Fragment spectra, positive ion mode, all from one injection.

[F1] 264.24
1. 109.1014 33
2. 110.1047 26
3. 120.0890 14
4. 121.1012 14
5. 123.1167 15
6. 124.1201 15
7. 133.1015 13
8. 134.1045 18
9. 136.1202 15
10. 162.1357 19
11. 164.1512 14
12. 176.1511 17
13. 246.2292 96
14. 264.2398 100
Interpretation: Best ion formula, uncertain: C18H31O+. The selected precursor is its M+1 isotope peak. Retention 6.7 min.

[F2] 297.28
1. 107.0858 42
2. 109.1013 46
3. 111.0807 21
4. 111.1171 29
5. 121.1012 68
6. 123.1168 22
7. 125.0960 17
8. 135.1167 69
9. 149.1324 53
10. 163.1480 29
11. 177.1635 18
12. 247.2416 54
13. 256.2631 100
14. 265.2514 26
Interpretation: Small ions: 125.0960 C8H13O+, 123.1168 C9H15+, 111.1171 C8H15+, 111.0807 C7H11O+, 109.1013 C8H13+. Retention 6.7 min.

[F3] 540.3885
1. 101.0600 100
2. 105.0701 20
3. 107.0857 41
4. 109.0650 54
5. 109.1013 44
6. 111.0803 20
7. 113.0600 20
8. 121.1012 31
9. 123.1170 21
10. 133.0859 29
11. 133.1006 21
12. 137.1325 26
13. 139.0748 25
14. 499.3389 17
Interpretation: Small ions: 137.1325 C10H17+, 133.1006 C10H13+, 133.0859 C6H13O3+, 123.1170 C9H15+, 113.0600 C6H9O2+, 109.1013 C8H13+, 109.0650 C7H9O+, 107.0857 C8H11+, 105.0701 C8H9+, 101.0600 C5H9O2+. Retention 6.8 min.

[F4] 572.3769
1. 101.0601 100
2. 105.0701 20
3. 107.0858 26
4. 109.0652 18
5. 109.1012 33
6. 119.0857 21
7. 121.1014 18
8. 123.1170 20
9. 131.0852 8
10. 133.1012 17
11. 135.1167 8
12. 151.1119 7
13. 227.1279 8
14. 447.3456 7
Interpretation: Small ions: 151.1119 C10H15O+, 135.1167 C10H15+, 133.1012 C10H13+, 131.0852 C10H11+, 123.1170 C9H15+, 119.0857 C9H11+, 109.1012 C8H13+, 109.0652 C7H9O+, 107.0858 C8H11+, 105.0701 C8H9+, 101.0601 C5H9O2+. Retention 6.3 min.

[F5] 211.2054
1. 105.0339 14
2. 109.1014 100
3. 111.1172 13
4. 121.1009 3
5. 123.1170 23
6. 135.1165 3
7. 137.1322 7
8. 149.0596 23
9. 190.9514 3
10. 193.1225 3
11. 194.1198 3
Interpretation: Small ions: 137.1322 C10H17+, 123.1170 C9H15+, 111.1172 C8H15+, 109.1014 C8H13+. Retention 5.9 min.

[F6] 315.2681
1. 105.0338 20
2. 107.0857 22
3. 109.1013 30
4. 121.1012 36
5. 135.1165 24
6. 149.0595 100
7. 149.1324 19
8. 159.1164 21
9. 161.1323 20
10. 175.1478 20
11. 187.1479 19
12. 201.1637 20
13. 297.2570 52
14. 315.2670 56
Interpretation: Small ions: 161.1323 C12H17+, 159.1164 C12H15+, 149.1324 C11H17+, 135.1165 C10H15+, 109.1013 C8H13+, 107.0857 C8H11+. Retention 6.6 min.

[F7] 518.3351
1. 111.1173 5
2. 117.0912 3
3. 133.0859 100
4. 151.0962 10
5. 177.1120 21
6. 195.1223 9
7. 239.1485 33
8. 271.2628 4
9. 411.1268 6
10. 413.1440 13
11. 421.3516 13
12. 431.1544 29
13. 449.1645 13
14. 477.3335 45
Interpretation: Small ions: 133.0859 C6H13O3+, 111.1173 C8H15+. Retention 6.2 min.

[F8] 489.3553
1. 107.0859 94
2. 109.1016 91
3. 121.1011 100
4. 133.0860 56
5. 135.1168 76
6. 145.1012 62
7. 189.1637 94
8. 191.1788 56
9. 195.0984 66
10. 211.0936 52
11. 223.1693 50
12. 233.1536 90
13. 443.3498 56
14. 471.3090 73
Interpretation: Small ions: 145.1012 C11H13+, 135.1168 C10H15+, 133.0860 C6H13O3+, 109.1016 C8H13+, 107.0859 C8H11+. Retention 6.3 min.

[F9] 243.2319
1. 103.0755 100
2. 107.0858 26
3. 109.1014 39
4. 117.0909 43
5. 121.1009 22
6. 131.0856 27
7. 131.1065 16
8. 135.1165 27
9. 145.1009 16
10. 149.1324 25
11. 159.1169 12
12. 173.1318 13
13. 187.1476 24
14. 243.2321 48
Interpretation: Small ions: 117.0909 C6H13O2+, 103.0755 C5H11O2+. Retention 6.6 min.

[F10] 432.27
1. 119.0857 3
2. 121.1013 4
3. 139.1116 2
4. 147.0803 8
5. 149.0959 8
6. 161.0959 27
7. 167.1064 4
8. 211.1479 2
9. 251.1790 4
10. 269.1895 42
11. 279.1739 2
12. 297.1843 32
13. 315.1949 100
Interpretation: No confident match or formula. Retention 5.6 min.

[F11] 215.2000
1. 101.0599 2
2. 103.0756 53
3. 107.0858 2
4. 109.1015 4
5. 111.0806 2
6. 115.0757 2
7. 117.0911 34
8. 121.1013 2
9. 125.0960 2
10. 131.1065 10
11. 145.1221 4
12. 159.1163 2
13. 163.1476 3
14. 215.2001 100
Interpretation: Small ions: 117.0911 C6H13O2+, 103.0756 C5H11O2+. Retention 6.6 min.

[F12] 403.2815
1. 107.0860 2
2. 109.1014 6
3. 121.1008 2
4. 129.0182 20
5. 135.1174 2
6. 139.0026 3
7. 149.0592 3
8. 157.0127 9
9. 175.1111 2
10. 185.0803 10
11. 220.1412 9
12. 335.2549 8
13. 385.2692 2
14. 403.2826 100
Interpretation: Small ions: 135.1174 C10H15+, 109.1014 C8H13+, 107.0860 C8H11+. Retention 6.3 min.

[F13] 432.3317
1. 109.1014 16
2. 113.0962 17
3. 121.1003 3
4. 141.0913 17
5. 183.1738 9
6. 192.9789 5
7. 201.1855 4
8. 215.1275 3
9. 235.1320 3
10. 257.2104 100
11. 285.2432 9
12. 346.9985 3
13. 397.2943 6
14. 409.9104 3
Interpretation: Small ions: 141.0913 C8H13O2+, 113.0962 C7H13O+, 109.1014 C8H13+. Retention 6.4 min.

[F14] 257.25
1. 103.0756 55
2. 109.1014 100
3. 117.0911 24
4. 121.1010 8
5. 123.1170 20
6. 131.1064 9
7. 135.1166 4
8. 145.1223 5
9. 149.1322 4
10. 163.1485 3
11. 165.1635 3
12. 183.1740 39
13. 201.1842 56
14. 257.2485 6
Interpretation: Not annotated. Retention 6.9 min.

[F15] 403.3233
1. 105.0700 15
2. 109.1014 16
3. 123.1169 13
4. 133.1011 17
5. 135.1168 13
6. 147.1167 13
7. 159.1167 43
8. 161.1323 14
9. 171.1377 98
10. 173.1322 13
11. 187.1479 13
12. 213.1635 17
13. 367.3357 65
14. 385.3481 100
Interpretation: Small ions: 173.1322 C13H17+, 161.1323 C12H17+, 159.1167 C12H15+, 147.1167 C11H15+, 135.1168 C10H15+, 133.1011 C10H13+, 123.1169 C9H15+, 109.1014 C8H13+, 105.0700 C8H9+. Retention 6.6 min.

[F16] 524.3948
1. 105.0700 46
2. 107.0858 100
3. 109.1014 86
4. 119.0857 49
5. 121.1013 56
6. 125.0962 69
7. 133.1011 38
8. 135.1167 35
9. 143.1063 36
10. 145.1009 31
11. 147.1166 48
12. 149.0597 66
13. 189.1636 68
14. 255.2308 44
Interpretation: Small ions: 147.1166 C11H15+, 145.1009 C11H13+, 135.1167 C10H15+, 133.1011 C10H13+, 125.0962 C8H13O+, 119.0857 C9H11+, 109.1014 C8H13+, 107.0858 C8H11+, 105.0700 C8H9+. Retention 6.3 min.

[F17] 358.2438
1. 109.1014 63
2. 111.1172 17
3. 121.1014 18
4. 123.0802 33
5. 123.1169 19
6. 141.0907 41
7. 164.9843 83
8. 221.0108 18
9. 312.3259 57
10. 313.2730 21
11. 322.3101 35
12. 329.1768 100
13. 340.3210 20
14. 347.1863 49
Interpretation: Small ions: 123.1169 C9H15+, 111.1172 C8H15+, 109.1014 C8H13+. Retention 6.5 min.

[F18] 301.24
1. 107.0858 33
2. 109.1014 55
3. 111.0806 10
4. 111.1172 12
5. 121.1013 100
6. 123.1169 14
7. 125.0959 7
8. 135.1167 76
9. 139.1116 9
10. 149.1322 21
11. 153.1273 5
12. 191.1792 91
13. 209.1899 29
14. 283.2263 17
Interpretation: Small ions: 123.1169 C9H15+, 111.1172 C8H15+, 109.1014 C8H13+. Retention 5.5 min.

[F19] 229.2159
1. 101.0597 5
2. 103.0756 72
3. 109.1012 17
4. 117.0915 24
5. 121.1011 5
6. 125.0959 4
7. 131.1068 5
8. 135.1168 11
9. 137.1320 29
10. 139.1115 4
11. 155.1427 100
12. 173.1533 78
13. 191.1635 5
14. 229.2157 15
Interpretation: Small ions: 131.1068 C7H15O2+, 117.0915 C6H13O2+, 103.0756 C5H11O2+. Retention 6.3 min.

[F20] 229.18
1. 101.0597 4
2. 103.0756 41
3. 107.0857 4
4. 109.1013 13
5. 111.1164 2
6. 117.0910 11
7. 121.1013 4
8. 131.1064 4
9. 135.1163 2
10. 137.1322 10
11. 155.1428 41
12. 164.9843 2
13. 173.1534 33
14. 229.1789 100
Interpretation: Small ions: 137.1322 C10H17+, 117.0910 C6H13O2+, 109.1013 C8H13+, 103.0756 C5H11O2+, 101.0597 C5H9O2+. Retention 6.3 min.

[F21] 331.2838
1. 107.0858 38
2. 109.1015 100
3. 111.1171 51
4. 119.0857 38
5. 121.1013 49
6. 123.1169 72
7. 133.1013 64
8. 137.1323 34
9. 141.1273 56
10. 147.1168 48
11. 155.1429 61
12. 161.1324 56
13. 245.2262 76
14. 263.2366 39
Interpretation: Small ions: 155.1429 C10H19O+, 141.1273 C9H17O+, 123.1169 C9H15+, 119.0857 C9H11+, 111.1171 C8H15+, 109.1015 C8H13+, 107.0858 C8H11+. Retention 5.8 min.

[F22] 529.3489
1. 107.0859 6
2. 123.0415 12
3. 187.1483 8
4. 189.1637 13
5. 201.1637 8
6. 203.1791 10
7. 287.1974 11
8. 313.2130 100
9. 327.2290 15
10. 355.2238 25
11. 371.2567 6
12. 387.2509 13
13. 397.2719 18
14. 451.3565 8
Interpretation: Small ions: 107.0859 C8H11+. Retention 6.5 min.

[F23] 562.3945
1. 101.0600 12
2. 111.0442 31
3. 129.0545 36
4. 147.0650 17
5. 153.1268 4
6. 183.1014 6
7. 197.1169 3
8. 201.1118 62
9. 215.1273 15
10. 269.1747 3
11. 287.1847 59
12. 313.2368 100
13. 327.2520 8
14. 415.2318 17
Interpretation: Small ions: 129.0545 C6H9O3+, 111.0442 C6H7O2+, 101.0600 C5H9O2+. Retention 6.4 min.

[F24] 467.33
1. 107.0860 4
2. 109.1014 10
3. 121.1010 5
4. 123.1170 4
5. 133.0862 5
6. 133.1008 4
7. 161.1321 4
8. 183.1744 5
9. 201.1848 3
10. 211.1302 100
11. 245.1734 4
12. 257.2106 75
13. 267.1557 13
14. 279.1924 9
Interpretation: Small ions: 109.1014 C8H13+. Retention 6.5 min.

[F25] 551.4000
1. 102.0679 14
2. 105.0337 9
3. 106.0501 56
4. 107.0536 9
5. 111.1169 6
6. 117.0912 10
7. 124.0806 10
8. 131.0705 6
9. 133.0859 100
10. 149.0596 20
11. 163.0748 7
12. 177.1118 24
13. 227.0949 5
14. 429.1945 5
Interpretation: Small ions: 133.0859 C6H13O3+, 131.0705 C6H11O3+, 117.0912 C6H13O2+, 111.1169 C8H15+, 106.0501 C3H8NO3+. Retention 5.6 min.

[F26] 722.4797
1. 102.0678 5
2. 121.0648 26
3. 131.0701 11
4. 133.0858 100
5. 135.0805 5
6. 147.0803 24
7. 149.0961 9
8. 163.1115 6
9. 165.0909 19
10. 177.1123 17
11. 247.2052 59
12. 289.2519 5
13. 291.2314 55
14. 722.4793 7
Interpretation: Small ions: 149.0961 C10H13O+, 135.0805 C9H11O+, 133.0858 C6H13O3+, 121.0648 C8H9O+. Retention 5.8 min.

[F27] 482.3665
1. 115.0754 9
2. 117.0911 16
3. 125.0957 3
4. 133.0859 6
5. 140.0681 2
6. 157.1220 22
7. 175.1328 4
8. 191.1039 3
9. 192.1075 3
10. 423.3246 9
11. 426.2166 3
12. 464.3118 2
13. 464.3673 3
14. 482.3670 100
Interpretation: Small ions: 133.0859 C6H13O3+, 117.0911 C6H13O2+, 115.0754 C6H11O2+. Retention 6.7 min.

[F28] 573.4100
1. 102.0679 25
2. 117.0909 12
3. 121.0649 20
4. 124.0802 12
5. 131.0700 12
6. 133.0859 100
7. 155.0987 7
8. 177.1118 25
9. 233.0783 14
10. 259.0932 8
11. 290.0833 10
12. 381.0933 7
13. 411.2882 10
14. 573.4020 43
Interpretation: Small ions: 133.0859 C6H13O3+, 121.0649 C8H9O+, 117.0909 C6H13O2+. Retention 5.6 min.

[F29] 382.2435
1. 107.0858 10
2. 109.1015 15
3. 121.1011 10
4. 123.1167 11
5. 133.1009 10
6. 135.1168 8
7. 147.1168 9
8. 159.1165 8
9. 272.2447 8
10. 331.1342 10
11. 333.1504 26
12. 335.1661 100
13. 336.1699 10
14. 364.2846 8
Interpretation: Small ions: 159.1165 C12H15+, 147.1168 C11H15+, 135.1168 C10H15+, 133.1009 C10H13+, 123.1167 C9H15+, 109.1015 C8H13+, 107.0858 C8H11+. Retention 6.3 min.

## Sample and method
Organisms in the study include: Homo sapiens, Felis catus
Instrument: qExactive
Method: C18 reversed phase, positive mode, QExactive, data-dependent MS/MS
Extract: 70% methanol swab extract
Study: Fermentation Festival Samples GNPS
